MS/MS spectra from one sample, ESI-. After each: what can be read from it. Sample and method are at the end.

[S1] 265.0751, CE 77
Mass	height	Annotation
181.1986	21
159.1369	21
96.9165	21
62.9263	21
59.0139	100	C2H3O2-
-> Best ion formula, uncertain: C10H17O6S-. A better scan would help confirm this. (p = 0.87). RT 6.0 min.

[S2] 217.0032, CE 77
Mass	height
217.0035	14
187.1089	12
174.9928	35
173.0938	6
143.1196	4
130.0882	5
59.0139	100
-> Precursor loses C2H2O to 174.9928. Candidate ion formulas, none certain: C4H11O6P2- (52% of fragment height); C5H5N4O4S- (56% of fragment height). RT 6.0 min.

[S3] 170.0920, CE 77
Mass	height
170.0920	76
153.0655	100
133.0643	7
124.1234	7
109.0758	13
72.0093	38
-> Precursor loses NH3 to 153.0655. RT 6.1 min.

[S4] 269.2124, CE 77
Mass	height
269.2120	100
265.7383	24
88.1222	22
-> The ion is C16H29O3-. A better scan would help confirm this. RT 6.1 min.

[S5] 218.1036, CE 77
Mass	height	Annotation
146.0822	74	C6H12NO3- from *NC(=O)C(O)C(C)(C)CO
88.0403	100	C3H6NO2- (C6H10O3 lost)
71.0505	23	C4H7O- from *C(C)(C)CO
60.0173	18
59.0139	66	C2H3O2- acetate or sugar cross-ring ion
-> [M-H]- of C9H17NO5, probably pantothenic acid, CC(C)(CO)C(O)C(=O)NCCC(=O)O. (p = 0.89). RT 6.1 min.
Candidates for C9H17NO5 [M-H]-, with the chance of each: pantothenic acid, CC(C)(CO)C(O)C(=O)NCCC(=O)O, p=89% | none of these, p=11%

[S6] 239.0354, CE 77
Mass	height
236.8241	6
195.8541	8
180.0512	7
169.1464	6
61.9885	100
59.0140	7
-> Unassigned. RT 6.1 min.

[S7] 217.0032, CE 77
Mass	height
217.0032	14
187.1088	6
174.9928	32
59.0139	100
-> Precursor loses C2H2O to 174.9928. Candidate ion formulas, none certain: C4H11O6P2- (60% of fragment height). RT 6.1 min.

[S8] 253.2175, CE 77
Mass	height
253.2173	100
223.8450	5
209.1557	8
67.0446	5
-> Likely formula C16H30O2 ([M-H]-, ion C16H29O2-). RT 6.1 min.

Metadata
Organism or sample type: Escherichia coli
MS platform: Thermo Orbitrap Exploris 240
Preparation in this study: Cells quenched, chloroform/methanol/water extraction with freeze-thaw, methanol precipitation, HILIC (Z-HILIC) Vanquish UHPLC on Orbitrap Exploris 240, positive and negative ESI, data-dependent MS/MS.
Time: 0 h
Material: bacterial cell pellet
Strain: clinical isolate
Dose: 4x MIC
Dataset: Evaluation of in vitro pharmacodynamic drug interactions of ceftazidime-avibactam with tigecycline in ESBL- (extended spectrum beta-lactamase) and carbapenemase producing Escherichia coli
